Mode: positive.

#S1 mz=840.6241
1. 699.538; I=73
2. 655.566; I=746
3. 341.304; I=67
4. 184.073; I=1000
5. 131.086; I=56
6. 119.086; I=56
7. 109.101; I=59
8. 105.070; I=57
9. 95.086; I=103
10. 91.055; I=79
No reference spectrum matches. No confident formula. Low-mass fragments fit 131.086 C10H11+, 119.086 C9H11+, 109.101 C8H13+, 105.070 C8H9+, 95.086 C7H11+, 91.055 C7H7+. Observed at 51.6 min.

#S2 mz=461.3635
1. 437.677; I=20
2. 406.280; I=24
3. 366.316; I=27
4. 355.358; I=26
5. 284.318; I=22
6. 179.108; I=24
7. 167.033; I=42
8. 149.023; I=1000 C8H5O3+
Ion formula probably C29H49O4+. Estimated probability 0.66. Observed at 51.7 min.
Candidates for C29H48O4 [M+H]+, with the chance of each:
1-O-decyl 2-O-undecyl benzene-1,2-dicarboxylate, CCCCCCCCCCCOC(=O)c1ccccc1C(=O)OCCCCCCCCCC 0.16
1-O-decyl 2-O-(9-methyldecyl) benzene-1,2-dicarboxylate, CCCCCCCCCCOC(=O)c1ccccc1C(=O)OCCCCCCCCC(C)C 0.06
2-O-heptan-2-yl 1-O-tetradecyl benzene-1,2-dicarboxylate, CCCCCCCCCCCCCCOC(=O)c1ccccc1C(=O)OC(C)CCCCC 0.05
1-O-hexadecyl 2-O-(3-methylbutyl) benzene-1,2-dicarboxylate, CCCCCCCCCCCCCCCCOC(=O)c1ccccc1C(=O)OCCC(C)C 0.04
something else 0.69

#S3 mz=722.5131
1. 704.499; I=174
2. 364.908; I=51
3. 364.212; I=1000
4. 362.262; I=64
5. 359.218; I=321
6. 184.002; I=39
Ion formula C41H73NO7P+; adduct and structure open. A better scan would help confirm this. Observed at 52.0 min.

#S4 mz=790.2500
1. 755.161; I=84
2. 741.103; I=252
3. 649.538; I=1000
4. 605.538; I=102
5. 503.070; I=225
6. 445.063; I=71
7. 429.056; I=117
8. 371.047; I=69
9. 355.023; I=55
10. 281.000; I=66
Likely siloxane background ion. A better scan would help confirm this. Estimated probability 0.93. Observed at 52.4 min.

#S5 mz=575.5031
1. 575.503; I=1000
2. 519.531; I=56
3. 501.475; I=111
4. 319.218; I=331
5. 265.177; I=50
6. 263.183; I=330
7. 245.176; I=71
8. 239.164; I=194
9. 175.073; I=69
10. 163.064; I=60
Ion formula C37H67O4+; adduct and structure open. A better scan would help confirm this. Observed at 52.6 min.

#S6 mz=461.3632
1. 314.925; I=20
2. 256.305; I=20
3. 169.201; I=21
4. 149.023; I=1000 C8H5O3+
5. 115.856; I=20
6. 95.086; I=29
Ion formula probably C29H49O4+. Estimated probability 0.72. Observed at 52.7 min.
Candidates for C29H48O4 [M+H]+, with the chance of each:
1-O-decyl 2-O-undecyl benzene-1,2-dicarboxylate, CCCCCCCCCCCOC(=O)c1ccccc1C(=O)OCCCCCCCCCC 0.16
1-O-decyl 2-O-(9-methyldecyl) benzene-1,2-dicarboxylate, CCCCCCCCCCOC(=O)c1ccccc1C(=O)OCCCCCCCCC(C)C 0.06
1-O-hexadecyl 2-O-(3-methylbutyl) benzene-1,2-dicarboxylate, CCCCCCCCCCCCCCCCOC(=O)c1ccccc1C(=O)OCCC(C)C 0.05
CCCCCCCCCCCCCCOC(=O)c1ccccc1C(=O)OC(C)CCC(C)C 0.04
2-O-(8-methylnonyl) 1-O-undecyl benzene-1,2-dicarboxylate, CCCCCCCCCCCOC(=O)c1ccccc1C(=O)OCCCCCCCC(C)C 0.04
something else 0.65

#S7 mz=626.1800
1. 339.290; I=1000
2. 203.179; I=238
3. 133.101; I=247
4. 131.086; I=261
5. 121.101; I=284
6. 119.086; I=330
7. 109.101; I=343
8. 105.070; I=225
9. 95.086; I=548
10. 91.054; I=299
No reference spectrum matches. No confident formula. Low-mass fragments fit 133.101 C10H13+, 131.086 C10H11+, 121.101 C9H13+, 119.086 C9H11+, 109.101 C8H13+, 105.070 C8H9+, 95.086 C7H11+, 91.054 C7H7+. Commonly read as 91.054 (benzyl or tropylium), though other structures fit. Observed at 52.8 min.

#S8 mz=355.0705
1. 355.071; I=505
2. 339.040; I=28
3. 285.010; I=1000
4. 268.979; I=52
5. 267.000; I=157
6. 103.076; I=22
Likely siloxane background ion. Estimated probability 0.95. Observed at 53.2 min.

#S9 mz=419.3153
1. 361.017; I=68
2. 296.147; I=37
3. 290.044; I=36
4. 163.016; I=126
5. 149.023; I=1000 C8H5O3+
6. 137.096; I=54 C9H13O+
7. 124.999; I=48
8. 123.081; I=64 C8H11O+
9. 109.102; I=51 C8H13+
10. 100.112; I=37
Likely formula C26H42O4 ([M+H]+, ion C26H43O4+). Estimated probability 0.81. Observed at 53.4 min.
Candidates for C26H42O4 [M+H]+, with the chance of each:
Diisononyl phthalate, CC(C)CCCCCCOC(=O)c1ccccc1C(=O)OCCCCCCC(C)C 0.09
Octyl decyl phthalate, CCCCCCCCCCOC(=O)c1ccccc1C(=O)OCCCCCCCC 0.06
2-O-(5-methylhexyl) 1-O-undecyl benzene-1,2-dicarboxylate, CCCCCCCCCCCOC(=O)c1ccccc1C(=O)OCCCCC(C)C 0.04
1-O-dodecyl 2-O-(4-methylpentyl) benzene-1,2-dicarboxylate, CCCCCCCCCCCCOC(=O)c1ccccc1C(=O)OCCCC(C)C 0.04
Dinonyl phthalate, CCCCCCCCCOC(=O)c1ccccc1C(=O)OCCCCCCCCC 0.04
something else 0.73

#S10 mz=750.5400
1. 387.281; I=718
2. 386.278; I=1000
3. 385.274; I=556 C25H37O3+
4. 365.265; I=267
5. 364.262; I=227 C18H39NO4P+
6. 267.288; I=279
7. 266.284; I=235 C18H36N+
8. 184.073; I=327 C5H15NO4P+
9. 93.070; I=215 C7H9+
10. 91.054; I=211 C7H7+
Ion formula probably C43H77NO7P+. A better scan would help confirm this. Estimated probability 0.67. Observed at 53.4 min.

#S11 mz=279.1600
1. 261.221; I=173
2. 149.023; I=1000 C8H5O3+
3. 135.117; I=212 C10H15+
4. 123.118; I=104 C9H15+
5. 121.101; I=291 C9H13+
6. 109.101; I=157 C8H13+
7. 107.086; I=146 C8H11+
8. 97.102; I=128 C7H13+
9. 95.086; I=208 C7H11+
10. 93.070; I=129 C7H9+
Likely formula C16H22O4 ([M+H]+, ion C16H23O4+). Class: Benzene and substituted derivatives. Estimated probability 0.88. Observed at 53.6 min.

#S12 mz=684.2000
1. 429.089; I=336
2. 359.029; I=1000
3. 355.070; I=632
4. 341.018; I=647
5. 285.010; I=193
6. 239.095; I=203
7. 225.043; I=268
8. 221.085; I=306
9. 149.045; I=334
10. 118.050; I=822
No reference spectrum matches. No confident formula. Low-mass fragments fit 118.050 C4H8NO3+. Observed at 53.6 min.

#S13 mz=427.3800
1. 312.924; I=272
2. 302.926; I=59
3. 269.212; I=95 C16H29O3+
4. 203.128; I=135 C10H19O4+
5. 185.117; I=146 C10H17O3+
6. 147.065; I=48 C6H11O4+
7. 129.055; I=740 C6H9O3+
8. 111.044; I=1000 C6H7O2+
9. 101.060; I=457 C5H9O2+
10. 100.112; I=56
Likely formula C26H50O4 ([M+H]+, ion C26H51O4+). Class: Fatty Acyls. Estimated probability 0.96. Observed at 53.6 min.
Candidates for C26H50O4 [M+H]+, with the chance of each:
bis(8-methylnonyl) hexanedioate, CC(C)CCCCCCCOC(=O)CCCCC(=O)OCCCCCCCC(C)C 0.21
didecyl hexanedioate, CCCCCCCCCCOC(=O)CCCCC(=O)OCCCCCCCCCC 0.08
bis(5-methyl-2-propan-2-ylhexyl) hexanedioate, CC(C)CCC(COC(=O)CCCCC(=O)OCC(CCC(C)C)C(C)C)C(C)C 0.03
something else 0.68

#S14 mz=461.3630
1. 396.858; I=23
2. 387.173; I=24
3. 314.958; I=22
4. 167.034; I=42 C8H7O4+
5. 149.023; I=1000 C8H5O3+
Likely formula C29H48O4 ([M+H]+, ion C29H49O4+). Class: Benzene and substituted derivatives. Estimated probability 0.90. Observed at 53.7 min.
Candidates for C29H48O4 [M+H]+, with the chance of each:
1-O-decyl 2-O-undecyl benzene-1,2-dicarboxylate, CCCCCCCCCCCOC(=O)c1ccccc1C(=O)OCCCCCCCCCC 0.16
2-henicosoxycarbonylbenzoic acid, CCCCCCCCCCCCCCCCCCCCCOC(=O)c1ccccc1C(=O)O 0.10
2-O-heptan-2-yl 1-O-tetradecyl benzene-1,2-dicarboxylate, CCCCCCCCCCCCCCOC(=O)c1ccccc1C(=O)OC(C)CCCCC 0.03
something else 0.71

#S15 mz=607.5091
1. 607.501; I=294
2. 495.266; I=735
3. 279.268; I=1000 C19H35O+
4. 135.117; I=281 C10H15+
5. 121.101; I=337 C9H13+
6. 109.101; I=433 C8H13+
7. 97.101; I=210 C7H13+
8. 97.065; I=256 C6H9O+
9. 95.086; I=702 C7H11+
10. 93.070; I=292 C7H9+
Ion formula probably C41H67O3+. Observed at 53.8 min.

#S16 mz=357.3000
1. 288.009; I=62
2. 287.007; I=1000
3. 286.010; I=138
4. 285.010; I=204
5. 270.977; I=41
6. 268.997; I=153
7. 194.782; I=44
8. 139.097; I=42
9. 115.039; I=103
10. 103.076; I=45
Likely formula C21H40O4 ([M+H]+, ion C21H41O4+). Some main peaks are unassigned, so the spectrum may be mixed. Observed at 53.9 min.

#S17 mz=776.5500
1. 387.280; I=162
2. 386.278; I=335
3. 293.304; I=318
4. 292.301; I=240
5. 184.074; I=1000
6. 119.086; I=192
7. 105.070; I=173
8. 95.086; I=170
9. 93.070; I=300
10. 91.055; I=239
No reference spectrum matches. No confident formula. Low-mass fragments fit 119.086 C9H11+, 105.070 C8H9+, 95.086 C7H11+, 93.070 C7H9+, 91.055 C7H7+. Commonly read as 91.055 (benzyl or tropylium), though other structures fit. Observed at 54.0 min.

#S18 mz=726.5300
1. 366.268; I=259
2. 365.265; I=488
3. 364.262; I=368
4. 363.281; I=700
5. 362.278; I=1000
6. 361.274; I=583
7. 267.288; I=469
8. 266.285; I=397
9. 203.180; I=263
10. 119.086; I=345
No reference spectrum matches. No confident formula. Low-mass fragments fit 119.086 C9H11+. Observed at 54.1 min.

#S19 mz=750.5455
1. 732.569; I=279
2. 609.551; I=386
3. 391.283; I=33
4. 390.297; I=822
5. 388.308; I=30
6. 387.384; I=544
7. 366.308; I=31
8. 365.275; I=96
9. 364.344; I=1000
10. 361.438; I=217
Ion formula probably C43H77NO7P+. A better scan would help confirm this. Observed at 54.5 min.

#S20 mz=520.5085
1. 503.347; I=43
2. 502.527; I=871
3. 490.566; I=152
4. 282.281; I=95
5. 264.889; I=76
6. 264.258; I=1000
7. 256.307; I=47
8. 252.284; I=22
Ion formula C34H66NO2+; adduct and structure open. A better scan would help confirm this. Some main peaks are unassigned, so the spectrum may be mixed. Observed at 54.6 min.

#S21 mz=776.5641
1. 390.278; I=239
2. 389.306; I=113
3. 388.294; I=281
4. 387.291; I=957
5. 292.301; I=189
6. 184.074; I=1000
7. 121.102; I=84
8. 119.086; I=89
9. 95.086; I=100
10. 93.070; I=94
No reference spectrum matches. No confident formula. Low-mass fragments fit 121.102 C9H13+, 119.086 C9H11+, 95.086 C7H11+, 93.070 C7H9+. Observed at 55.0 min.

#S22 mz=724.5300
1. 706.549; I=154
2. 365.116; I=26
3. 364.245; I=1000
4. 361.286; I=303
Ion formula probably C41H75NO7P+. A better scan would help confirm this. Observed at 55.1 min.

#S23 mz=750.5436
1. 732.602; I=246
2. 609.572; I=103
3. 392.282; I=32
4. 391.191; I=28
5. 390.264; I=1000 C23H36NO4+
6. 387.290; I=303 C25H39O3+
7. 365.253; I=36
8. 364.261; I=664 C18H39NO4P+
9. 361.295; I=245
10. 183.993; I=22
Ion formula probably C43H77NO7P+. Estimated probability 0.79. Observed at 55.5 min.

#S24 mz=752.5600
1. 611.541; I=136 C41H71O3+
2. 389.296; I=188
3. 388.293; I=204
4. 387.287; I=104
5. 186.077; I=123
6. 185.077; I=167
7. 184.073; I=1000 C5H15NO4P+
8. 119.086; I=101 C9H11+
9. 109.101; I=88 C8H13+
10. 91.055; I=92 C7H7+
Ion formula probably C43H79NO7P+. Class: Glycerophospholipids. Estimated probability 0.81. Observed at 55.7 min.

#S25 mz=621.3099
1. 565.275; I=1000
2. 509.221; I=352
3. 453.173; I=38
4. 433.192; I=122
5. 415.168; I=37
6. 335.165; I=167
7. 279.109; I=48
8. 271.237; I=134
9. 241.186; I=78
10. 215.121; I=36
Ion formula C33H51O7P2+; adduct and structure open. A better scan would help confirm this. Some main peaks are unassigned, so the spectrum may be mixed. Observed at 56.1 min.

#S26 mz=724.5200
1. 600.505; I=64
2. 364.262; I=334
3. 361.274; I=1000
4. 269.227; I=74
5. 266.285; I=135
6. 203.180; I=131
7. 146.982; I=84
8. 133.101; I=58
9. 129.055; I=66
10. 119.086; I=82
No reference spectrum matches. No confident formula. Low-mass fragments fit 133.101 C10H13+, 129.055 C6H9O3+, 119.086 C9H11+. Observed at 56.2 min.

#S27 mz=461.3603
1. 405.203; I=25
2. 387.168; I=36
3. 341.302; I=32
4. 278.031; I=22
5. 156.964; I=21
6. 149.023; I=1000 C8H5O3+
7. 107.944; I=23
Likely formula C29H48O4 ([M+H]+, ion C29H49O4+). Class: Benzene and substituted derivatives. A better scan would help confirm this. Estimated probability 0.84. Observed at 56.2 min.
Candidates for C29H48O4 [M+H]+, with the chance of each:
1-O-decyl 2-O-undecyl benzene-1,2-dicarboxylate, CCCCCCCCCCCOC(=O)c1ccccc1C(=O)OCCCCCCCCCC 0.20
CCCCCCCCCCCCCCOC(=O)c1ccccc1C(=O)OC(C(C)C)C(C)C 0.03
2-O-heptan-2-yl 1-O-tetradecyl benzene-1,2-dicarboxylate, CCCCCCCCCCCCCCOC(=O)c1ccccc1C(=O)OC(C)CCCCC 0.03
something else 0.74

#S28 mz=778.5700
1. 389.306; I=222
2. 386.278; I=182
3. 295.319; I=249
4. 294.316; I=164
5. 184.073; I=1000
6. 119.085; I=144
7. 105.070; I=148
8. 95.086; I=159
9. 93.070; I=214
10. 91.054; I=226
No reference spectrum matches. No confident formula. Low-mass fragments fit 119.085 C9H11+, 105.070 C8H9+, 95.086 C7H11+, 93.070 C7H9+, 91.054 C7H7+. Commonly read as 91.054 (benzyl or tropylium), though other structures fit. Observed at 56.8 min.

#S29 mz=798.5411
1. 756.272; I=50
2. 755.535; I=1000 C44H77NaO6P+
3. 739.646; I=31
4. 675.597; I=106
5. 657.606; I=196
6. 505.241; I=42
7. 414.278; I=59
8. 184.024; I=31
Likely formula C45H78NO7P ([M+Na]+, ion C45H78NNaO7P+). Class: Glycerophospholipids. A better scan would help confirm this. Estimated probability 0.82. Observed at 56.9 min.

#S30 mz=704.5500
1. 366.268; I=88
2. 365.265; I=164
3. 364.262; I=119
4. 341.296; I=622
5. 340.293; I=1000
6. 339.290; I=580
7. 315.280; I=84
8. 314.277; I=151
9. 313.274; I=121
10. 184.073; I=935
Ion formula probably C39H77NO7P+. The selected precursor is its M+2 isotope peak. Estimated probability 0.54. Observed at 57.0 min.

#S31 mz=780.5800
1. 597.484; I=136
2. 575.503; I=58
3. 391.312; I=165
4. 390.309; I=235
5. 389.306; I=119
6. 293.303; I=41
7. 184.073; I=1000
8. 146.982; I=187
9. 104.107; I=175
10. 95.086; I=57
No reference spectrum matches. No confident formula. Low-mass fragments fit 104.107 C5H14NO+, 95.086 C7H11+. Commonly read as 104.107 (choline), though other structures fit. Observed at 57.1 min.

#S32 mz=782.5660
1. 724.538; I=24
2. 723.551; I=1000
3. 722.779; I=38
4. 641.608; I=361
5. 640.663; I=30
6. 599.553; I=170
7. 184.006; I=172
Ion formula C42H82NNaO8P+; adduct and structure open. A better scan would help confirm this. Observed at 57.2 min.

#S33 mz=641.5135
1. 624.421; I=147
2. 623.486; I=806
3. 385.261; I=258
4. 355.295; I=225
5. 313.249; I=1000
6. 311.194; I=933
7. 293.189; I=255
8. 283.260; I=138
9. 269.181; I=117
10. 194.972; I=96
Ion formula C41H69O5+; adduct and structure open. A better scan would help confirm this. Some main peaks are unassigned, so the spectrum may be mixed. Observed at 57.3 min.

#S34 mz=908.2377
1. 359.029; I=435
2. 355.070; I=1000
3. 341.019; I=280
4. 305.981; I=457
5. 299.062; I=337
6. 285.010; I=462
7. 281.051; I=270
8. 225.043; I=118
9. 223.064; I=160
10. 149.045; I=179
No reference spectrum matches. No confident formula. Low-mass fragments fit 149.045 C5H9O5+. Observed at 57.3 min.

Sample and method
Species: Mus musculus
MS platform: LTQ Orbitrap Velos
Study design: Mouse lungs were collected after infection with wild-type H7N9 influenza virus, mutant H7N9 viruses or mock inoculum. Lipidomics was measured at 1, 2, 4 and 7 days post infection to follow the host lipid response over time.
Material: lung
Method: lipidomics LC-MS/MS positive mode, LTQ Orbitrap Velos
Time: 1 days
Title: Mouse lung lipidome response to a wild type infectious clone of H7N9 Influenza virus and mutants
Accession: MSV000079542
